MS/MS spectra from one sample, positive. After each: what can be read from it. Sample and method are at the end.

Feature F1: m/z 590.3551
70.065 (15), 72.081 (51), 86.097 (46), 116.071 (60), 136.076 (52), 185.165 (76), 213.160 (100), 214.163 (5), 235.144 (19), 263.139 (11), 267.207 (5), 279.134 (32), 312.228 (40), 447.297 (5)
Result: Tentatively CC(C)CC(N)C(=O)NC(C(=O)NC(C(=O)NC(Cc1ccc(O)cc1)C(=O)N1CCCC1C(=O)O)C(C)C)C(C)C or a related isomer (C30H47N5O7, [M+H]+). Confidence 0.51. Eluted at 3.0 min.
Chance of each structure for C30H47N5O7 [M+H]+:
CC(C)CC(N)C(=O)NC(C(=O)NC(C(=O)NC(Cc1ccc(O)cc1)C(=O)N1CCCC1C(=O)O)C(C)C)C(C)C (0.40)
CC(C)CC(NC(=O)C(N)C(C)C)C(=O)NC(C(=O)NC(Cc1ccc(O)cc1)C(=O)N1CCCC1C(=O)O)C(C)C (in silico) (0.03)
something else (0.57)
Peak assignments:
70.065: C4H8N+
72.081: C4H10N+
86.097: C5H12N+
116.071: C5H10NO2+
136.076: C8H10NO+
185.165: C10H21N2O+
213.160: C11H21N2O2+
235.144: C13H19N2O2+
263.139: C14H19N2O3+
267.207: C15H27N2O2+
279.134: C14H19N2O4+
312.228: C16H30N3O3+
447.297: C24H39N4O4+

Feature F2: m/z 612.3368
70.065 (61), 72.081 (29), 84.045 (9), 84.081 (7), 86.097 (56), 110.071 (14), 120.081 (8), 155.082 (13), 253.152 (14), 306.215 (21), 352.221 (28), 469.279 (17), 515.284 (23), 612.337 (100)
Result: Small ions: 155.082 C7H11N2O2+, 120.081 C8H10N+, 110.071 C5H8N3+, 86.097 C5H12N+, 84.081 C5H10N+, 84.045 C4H6NO+, 72.081 C4H10N+, 70.065 C4H8N+. Commonly read as 110.071 (histidine immonium), 86.097 (leucine or isoleucine immonium), 84.045 (glutamate or glutamine fragment), though other structures fit. Eluted at 3.0 min.

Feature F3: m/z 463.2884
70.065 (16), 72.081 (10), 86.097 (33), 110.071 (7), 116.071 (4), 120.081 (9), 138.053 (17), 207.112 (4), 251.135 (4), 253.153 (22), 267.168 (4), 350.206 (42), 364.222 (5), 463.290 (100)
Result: Ion C22H40N4NaO5+, likely [M+Na]+ of C22H40N4O5; structure open. Confidence 0.73. Eluted at 3.0 min.
Peak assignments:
70.065: C4H8N+
72.081: C4H10N+
86.097: C5H12N+
110.071: C5H8N3+
116.071: C5H10NO2+
120.081: C8H10N+
138.053: C5H9NNaO2+
207.112: C11H15N2O2+
251.135: C8H19N4O5+
253.153: C11H22N2NaO3+
267.168: C12H24N2NaO3+
350.206: C16H29N3NaO4+
463.290: C22H40N4NaO5+ precursor

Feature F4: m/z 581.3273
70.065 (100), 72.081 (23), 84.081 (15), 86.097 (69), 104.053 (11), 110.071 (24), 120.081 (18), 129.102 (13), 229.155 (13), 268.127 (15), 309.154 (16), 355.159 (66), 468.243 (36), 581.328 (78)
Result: Small ions: 120.081 C8H10N+, 110.071 C5H8N3+, 86.097 C5H12N+, 84.081 C5H10N+, 72.081 C4H10N+, 70.065 C4H8N+. Commonly read as 120.081 (phenylalanine immonium), 110.071 (histidine immonium), 86.097 (leucine or isoleucine immonium), though other structures fit. Eluted at 3.0 min.

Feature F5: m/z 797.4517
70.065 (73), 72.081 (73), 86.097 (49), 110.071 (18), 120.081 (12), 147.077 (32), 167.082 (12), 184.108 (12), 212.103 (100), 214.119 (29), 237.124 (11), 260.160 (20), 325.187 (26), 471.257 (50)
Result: Ion C35H61N10O11+, likely [M+H]+ of C35H60N10O11; structure open. Class: Polypeptides. Confidence 0.77. Eluted at 3.0 min.
Peak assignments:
70.065: C4H8N+
72.081: C4H10N+
86.097: C5H12N+
110.071: C5H8N3+
120.081: C8H10N+
147.077: C5H11N2O3+
167.082: C8H11N2O2+
184.108: C8H14N3O2+
212.103: C9H14N3O3+
214.119: C9H16N3O3+
237.124: C12H17N2O3+
260.160: C11H22N3O4+

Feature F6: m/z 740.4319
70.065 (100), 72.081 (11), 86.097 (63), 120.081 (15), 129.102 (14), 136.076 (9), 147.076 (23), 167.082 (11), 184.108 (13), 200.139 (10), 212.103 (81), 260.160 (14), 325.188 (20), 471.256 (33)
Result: Small ions: 167.082 C8H11N2O2+, 147.076 C5H11N2O3+, 136.076 C8H10NO+, 120.081 C8H10N+, 86.097 C5H12N+, 72.081 C4H10N+, 70.065 C4H8N+. Commonly read as 120.081 (phenylalanine immonium), 86.097 (leucine or isoleucine immonium), 70.065 (proline immonium), though other structures fit. Eluted at 3.0 min.

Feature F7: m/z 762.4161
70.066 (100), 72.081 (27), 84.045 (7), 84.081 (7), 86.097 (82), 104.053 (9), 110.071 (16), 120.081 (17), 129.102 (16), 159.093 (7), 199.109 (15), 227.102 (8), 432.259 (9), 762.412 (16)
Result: Small ions: 120.081 C8H10N+, 110.071 C5H8N3+, 86.097 C5H12N+, 84.081 C5H10N+, 84.045 C4H6NO+, 72.081 C4H10N+, 70.066 C4H8N+. Commonly read as 120.081 (phenylalanine immonium), 110.071 (histidine immonium), 86.097 (leucine or isoleucine immonium), though other structures fit. Eluted at 3.0 min.

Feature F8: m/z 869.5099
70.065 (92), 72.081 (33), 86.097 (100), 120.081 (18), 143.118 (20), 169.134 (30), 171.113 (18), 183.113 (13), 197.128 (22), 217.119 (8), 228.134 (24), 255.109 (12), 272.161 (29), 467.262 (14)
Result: Small ions: 171.113 C8H15N2O2+, 169.134 C9H17N2O+, 143.118 C7H15N2O+, 120.081 C8H10N+, 86.097 C5H12N+, 72.081 C4H10N+, 70.065 C4H8N+. Commonly read as 120.081 (phenylalanine immonium), 86.097 (leucine or isoleucine immonium), 70.065 (proline immonium), though other structures fit. Eluted at 3.0 min.

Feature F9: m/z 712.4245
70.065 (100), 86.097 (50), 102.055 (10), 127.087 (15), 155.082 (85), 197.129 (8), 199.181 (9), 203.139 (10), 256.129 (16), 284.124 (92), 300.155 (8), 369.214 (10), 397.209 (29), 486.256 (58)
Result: Ion C33H58N7O10+, likely [M+H]+ of C33H57N7O10; structure open. Confidence 0.86. Eluted at 3.0 min.
Peak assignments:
70.065: C4H8N+
86.097: C5H12N+
102.055: C4H8NO2+
127.087: C6H11N2O+
155.082: C7H11N2O2+
197.129: C10H17N2O2+
199.181: C11H23N2O+
203.139: C9H19N2O3+
256.129: C11H18N3O4+
284.124: C12H18N3O5+
300.155: C13H22N3O5+
486.256: C21H36N5O8+

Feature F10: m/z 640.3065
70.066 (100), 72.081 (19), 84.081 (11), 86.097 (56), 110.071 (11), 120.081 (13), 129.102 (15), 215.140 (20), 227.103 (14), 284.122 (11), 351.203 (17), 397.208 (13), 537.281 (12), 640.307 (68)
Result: Ion C29H43N7NaO8+, likely [M+Na]+ of C29H43N7O8; structure open. Class: Polypeptides. Another ion of the same compound would help confirm this. Confidence 0.87. Eluted at 3.0 min.
Peak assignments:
70.066: C4H8N+
72.081: C4H10N+
84.081: C5H10N+
86.097: C5H12N+
110.071: C5H8N3+
120.081: C8H10N+
215.140: C10H19N2O3+
284.122: C10H19N3NaO5+
640.307: C29H43N7NaO8+ precursor

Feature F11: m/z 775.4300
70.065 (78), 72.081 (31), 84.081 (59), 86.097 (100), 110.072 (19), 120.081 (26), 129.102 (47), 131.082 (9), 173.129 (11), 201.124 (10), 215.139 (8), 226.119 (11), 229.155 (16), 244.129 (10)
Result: Small ions: 173.129 C8H17N2O2+, 131.082 C5H11N2O2+, 120.081 C8H10N+, 110.072 C5H8N3+, 86.097 C5H12N+, 84.081 C5H10N+, 72.081 C4H10N+, 70.065 C4H8N+. Commonly read as 120.081 (phenylalanine immonium), 110.072 (histidine immonium), 86.097 (leucine or isoleucine immonium), though other structures fit. Eluted at 3.0 min.

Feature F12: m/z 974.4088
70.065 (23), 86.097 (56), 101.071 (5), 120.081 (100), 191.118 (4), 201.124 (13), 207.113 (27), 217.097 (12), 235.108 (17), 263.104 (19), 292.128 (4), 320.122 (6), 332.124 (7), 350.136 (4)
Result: Ion C43H60N9O17+, likely [M+H]+ of C43H59N9O17; structure open. Confidence 0.72. Eluted at 3.1 min.
Peak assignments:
70.065: C4H8N+
86.097: C5H12N+
101.071: C4H9N2O+
120.081: C8H10N+
191.118: C11H15N2O+
201.124: C9H17N2O3+
207.113: C11H15N2O2+
217.097: C12H13N2O2+
235.108: C12H15N2O3+
292.128: C10H14N9O2+
320.122: C11H14N9O3+
332.124: C16H18N3O5+

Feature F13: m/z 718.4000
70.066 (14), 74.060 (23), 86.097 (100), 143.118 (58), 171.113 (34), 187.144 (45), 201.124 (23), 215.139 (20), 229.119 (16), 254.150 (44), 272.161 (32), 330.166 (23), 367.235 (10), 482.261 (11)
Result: Ion formula probably C31H56N7O12+. Confidence 0.58. Eluted at 3.1 min.
Peak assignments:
70.066: C4H8N+
74.060: C3H8NO+
86.097: C5H12N+
143.118: C7H15N2O+
171.113: C8H15N2O2+
187.144: C9H19N2O2+
201.124: C9H17N2O3+
215.139: C10H19N2O3+
229.119: C10H17N2O4+
254.150: C12H20N3O3+
272.161: C12H22N3O4+
330.166: C14H24N3O6+

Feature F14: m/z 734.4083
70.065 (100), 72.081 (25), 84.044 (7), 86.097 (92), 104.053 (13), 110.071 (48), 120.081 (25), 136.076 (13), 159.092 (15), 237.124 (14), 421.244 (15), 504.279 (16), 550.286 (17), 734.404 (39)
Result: Ion C33H57N7NaO10+, likely [M+Na]+ of C33H57N7O10; structure open. Another ion of the same compound would help confirm this. Confidence 0.75. Eluted at 3.1 min.
Peak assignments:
70.065: C4H8N+
72.081: C4H10N+
84.044: C4H6NO+
86.097: C5H12N+
110.071: C5H8N3+
120.081: C8H10N+
136.076: C8H10NO+
159.092: C10H11N2+
237.124: C12H17N2O3+
734.404: C33H57N7NaO10+ precursor

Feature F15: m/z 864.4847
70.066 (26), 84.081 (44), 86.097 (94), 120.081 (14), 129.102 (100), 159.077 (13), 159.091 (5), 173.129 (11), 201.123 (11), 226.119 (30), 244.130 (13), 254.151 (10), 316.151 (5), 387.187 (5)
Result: Ion formula probably C40H66N9O12+. Confidence 0.55. Eluted at 3.1 min.
Peak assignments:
70.066: C4H8N+
84.081: C5H10N+
86.097: C5H12N+
120.081: C8H10N+
159.077: C6H11N2O3+
159.091: C10H11N2+
173.129: C8H17N2O2+
201.123: C9H17N2O3+
226.119: C10H16N3O3+
244.130: C10H18N3O4+
254.151: C12H20N3O3+

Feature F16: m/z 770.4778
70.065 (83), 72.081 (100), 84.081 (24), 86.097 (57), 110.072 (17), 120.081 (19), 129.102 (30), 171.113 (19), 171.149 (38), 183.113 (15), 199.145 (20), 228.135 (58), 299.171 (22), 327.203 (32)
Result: Small ions: 171.149 C9H19N2O+, 120.081 C8H10N+, 86.097 C5H12N+, 84.081 C5H10N+, 72.081 C4H10N+, 70.065 C4H8N+. Commonly read as 120.081 (phenylalanine immonium), 86.097 (leucine or isoleucine immonium), 84.081 (lysine or pipecolate immonium), though other structures fit. Eluted at 3.1 min.

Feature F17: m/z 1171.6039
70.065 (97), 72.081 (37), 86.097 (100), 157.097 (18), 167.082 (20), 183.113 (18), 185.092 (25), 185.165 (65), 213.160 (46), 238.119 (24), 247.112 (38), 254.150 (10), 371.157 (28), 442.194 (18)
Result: Ion C52H87N10O20+, likely [2M+H]+ of C26H43N5O10; structure open. Another ion of the same compound would help confirm this. Confidence 0.80. Eluted at 3.1 min.
Peak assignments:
70.065: C4H8N+
72.081: C4H10N+
86.097: C5H12N+
157.097: C7H13N2O2+
167.082: C8H11N2O2+
183.113: C9H15N2O2+
185.092: C8H13N2O3+
185.165: C10H21N2O+
213.160: C11H21N2O2+
238.119: C11H16N3O3+
254.150: C12H20N3O3+

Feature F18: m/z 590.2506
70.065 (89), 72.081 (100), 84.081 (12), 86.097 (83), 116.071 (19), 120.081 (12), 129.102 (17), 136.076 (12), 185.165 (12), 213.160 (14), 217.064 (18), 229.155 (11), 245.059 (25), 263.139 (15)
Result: Small ions: 136.076 C8H10NO+, 120.081 C8H10N+, 116.071 C5H10NO2+, 86.097 C5H12N+, 84.081 C5H10N+, 72.081 C4H10N+, 70.065 C4H8N+. Commonly read as 86.097 (leucine or isoleucine immonium), 70.065 (proline immonium), though other structures fit. Eluted at 3.1 min.

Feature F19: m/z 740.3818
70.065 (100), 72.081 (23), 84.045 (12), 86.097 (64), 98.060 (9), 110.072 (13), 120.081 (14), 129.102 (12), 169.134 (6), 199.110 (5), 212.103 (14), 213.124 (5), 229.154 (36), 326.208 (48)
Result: Ion formula probably C33H54N7O12+. Another ion of the same compound would help confirm this. Confidence 0.54. Eluted at 3.1 min.
Peak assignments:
70.065: C4H8N+
72.081: C4H10N+
84.045: C4H6NO+
86.097: C5H12N+
98.060: C5H8NO+
110.072: C5H8N3+
120.081: C8H10N+
169.134: C9H17N2O+
212.103: C9H14N3O3+
213.124: C10H17N2O3+
326.208: C16H28N3O4+

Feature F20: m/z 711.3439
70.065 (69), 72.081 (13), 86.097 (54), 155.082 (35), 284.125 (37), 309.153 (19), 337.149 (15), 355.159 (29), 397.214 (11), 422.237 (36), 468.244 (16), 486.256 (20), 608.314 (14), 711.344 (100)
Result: Small ions: 155.082 C7H11N2O2+, 86.097 C5H12N+, 72.081 C4H10N+, 70.065 C4H8N+. Commonly read as 86.097 (leucine or isoleucine immonium), 70.065 (proline immonium), though other structures fit. Eluted at 3.1 min.

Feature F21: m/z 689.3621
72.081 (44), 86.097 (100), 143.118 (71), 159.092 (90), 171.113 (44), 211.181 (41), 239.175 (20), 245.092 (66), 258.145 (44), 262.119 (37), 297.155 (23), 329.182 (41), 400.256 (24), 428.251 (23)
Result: Ion formula probably C32H49N8O9+. Confidence 0.59. Eluted at 3.1 min.
Peak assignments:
72.081: C4H10N+
86.097: C5H12N+
143.118: C7H15N2O+
159.092: C10H11N2+
171.113: C8H15N2O2+
211.181: C12H23N2O+
239.175: C13H23N2O2+
245.092: C13H13N2O3+
258.145: C11H20N3O4+
262.119: C13H16N3O3+
428.251: C19H34N5O6+

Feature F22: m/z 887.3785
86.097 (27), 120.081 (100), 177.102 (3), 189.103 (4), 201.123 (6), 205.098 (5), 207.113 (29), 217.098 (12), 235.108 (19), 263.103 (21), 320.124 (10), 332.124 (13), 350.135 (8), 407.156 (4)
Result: Ion formula probably C40H55N8O15+. Confidence 0.89. Eluted at 3.1 min.
Peak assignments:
86.097: C5H12N+
120.081: C8H10N+
201.123: C9H17N2O3+
205.098: C11H13N2O2+
207.113: C11H15N2O2+
217.098: C12H13N2O2+
235.108: C12H15N2O3+
263.103: C13H15N2O4+
320.124: C15H18N3O5+
332.124: C16H18N3O5+

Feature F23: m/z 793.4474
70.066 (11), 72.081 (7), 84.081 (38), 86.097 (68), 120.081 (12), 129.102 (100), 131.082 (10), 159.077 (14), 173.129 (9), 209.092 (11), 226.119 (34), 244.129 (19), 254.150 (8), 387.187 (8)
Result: Small ions: 173.129 C8H17N2O2+, 159.077 C6H11N2O3+, 131.082 C5H11N2O2+, 120.081 C8H10N+, 86.097 C5H12N+, 84.081 C5H10N+, 72.081 C4H10N+, 70.066 C4H8N+. Commonly read as 86.097 (leucine or isoleucine immonium), 84.081 (lysine or pipecolate immonium), though other structures fit. Eluted at 3.1 min.

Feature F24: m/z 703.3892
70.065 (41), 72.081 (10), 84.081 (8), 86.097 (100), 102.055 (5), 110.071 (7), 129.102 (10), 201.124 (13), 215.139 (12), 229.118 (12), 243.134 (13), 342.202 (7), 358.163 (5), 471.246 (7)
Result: Small ions: 110.071 C5H8N3+, 86.097 C5H12N+, 84.081 C5H10N+, 72.081 C4H10N+, 70.065 C4H8N+. Commonly read as 86.097 (leucine or isoleucine immonium), 70.065 (proline immonium), though other structures fit. Eluted at 3.1 min.

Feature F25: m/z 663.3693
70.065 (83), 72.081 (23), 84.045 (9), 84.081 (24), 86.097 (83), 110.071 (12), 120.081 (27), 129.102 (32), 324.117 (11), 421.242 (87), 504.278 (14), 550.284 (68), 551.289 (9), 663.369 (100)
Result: Ion C30H52N6NaO9+, likely [M+Na]+ of C30H52N6O9; structure open. Another ion of the same compound would help confirm this. Confidence 0.84. Eluted at 3.1 min.
Peak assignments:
70.065: C4H8N+
72.081: C4H10N+
84.045: C4H6NO+
84.081: C5H10N+
86.097: C5H12N+
110.071: C5H8N3+
120.081: C8H10N+
324.117: C12H19N3NaO6+
550.284: C24H41N5NaO8+
663.369: C30H52N6NaO9+ precursor

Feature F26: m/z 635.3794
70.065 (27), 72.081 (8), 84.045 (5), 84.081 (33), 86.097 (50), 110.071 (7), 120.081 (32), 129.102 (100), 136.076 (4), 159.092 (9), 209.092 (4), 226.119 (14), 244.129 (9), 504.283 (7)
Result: Small ions: 159.092 C10H11N2+, 120.081 C8H10N+, 110.071 C5H8N3+, 86.097 C5H12N+, 84.081 C5H10N+, 84.045 C4H6NO+, 72.081 C4H10N+, 70.065 C4H8N+. Commonly read as 120.081 (phenylalanine immonium), 86.097 (leucine or isoleucine immonium), 84.081 (lysine or pipecolate immonium), though other structures fit. Eluted at 3.1 min.

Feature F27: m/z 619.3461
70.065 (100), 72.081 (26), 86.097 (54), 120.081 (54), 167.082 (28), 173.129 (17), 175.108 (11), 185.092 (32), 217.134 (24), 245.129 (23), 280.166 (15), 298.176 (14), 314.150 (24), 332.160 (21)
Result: Ion C30H47N6O8+, likely [M+H]+ of C30H46N6O8; structure open. Confidence 0.74. Eluted at 3.1 min.
Chance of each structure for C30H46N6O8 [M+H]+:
CC(C)CC(NC(=O)C(CO)NC(=O)C1CCCN1C(=O)C(N)Cc1ccccc1)C(=O)NC(C(=O)NCC(=O)O)C(C)C (in silico) (0.10)
CCC(C)C(NC(=O)C(CO)NC(=O)C1CCCN1C(=O)C(N)Cc1ccccc1)C(=O)NC(C(=O)NCC(=O)O)C(C)C (in silico) (0.03)
something else (0.87)
Peak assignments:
70.065: C4H8N+
72.081: C4H10N+
86.097: C5H12N+
120.081: C8H10N+
167.082: C8H11N2O2+
173.129: C8H17N2O2+
175.108: C7H15N2O3+
185.092: C8H13N2O3+
217.134: C13H17N2O+
245.129: C14H17N2O2+
280.166: C14H22N3O3+
298.176: C14H24N3O4+
314.150: C17H20N3O3+
332.160: C17H22N3O4+

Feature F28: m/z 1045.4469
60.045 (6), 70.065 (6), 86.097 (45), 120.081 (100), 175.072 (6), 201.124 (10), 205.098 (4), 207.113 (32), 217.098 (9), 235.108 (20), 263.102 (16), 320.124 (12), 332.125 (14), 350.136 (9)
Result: Ion formula probably C46H65N10O18+. Confidence 0.63. Eluted at 3.1 min.
Peak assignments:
60.045: C2H6NO+
70.065: C4H8N+
86.097: C5H12N+
120.081: C8H10N+
201.124: C9H17N2O3+
207.113: C11H15N2O2+
217.098: C12H13N2O2+
235.108: C12H15N2O3+
320.124: C15H18N3O5+

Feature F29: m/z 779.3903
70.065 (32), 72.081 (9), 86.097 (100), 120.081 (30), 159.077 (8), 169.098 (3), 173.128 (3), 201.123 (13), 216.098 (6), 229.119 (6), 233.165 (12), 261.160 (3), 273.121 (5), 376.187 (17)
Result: Ion C33H56N8NaO12+, likely [M+Na]+ of C33H56N8O12; structure open. Class: Carboxylic acids and derivatives. Another ion of the same compound would help confirm this. Confidence 0.84. Eluted at 3.1 min.
Peak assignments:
70.065: C4H8N+
72.081: C4H10N+
86.097: C5H12N+
120.081: C8H10N+
159.077: C6H11N2O3+
201.123: C9H17N2O3+
216.098: C8H14N3O4+
233.165: C14H21N2O+

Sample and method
Species: Mus musculus
Mass spectrometer: Q Exactive
Preparation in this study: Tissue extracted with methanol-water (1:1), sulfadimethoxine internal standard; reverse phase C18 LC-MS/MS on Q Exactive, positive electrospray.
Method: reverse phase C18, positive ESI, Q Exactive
Extract: methanol-water (1:1)
Project: ABX 3D Mouse Plates 1-16
Tags: 3DMouse
MassIVE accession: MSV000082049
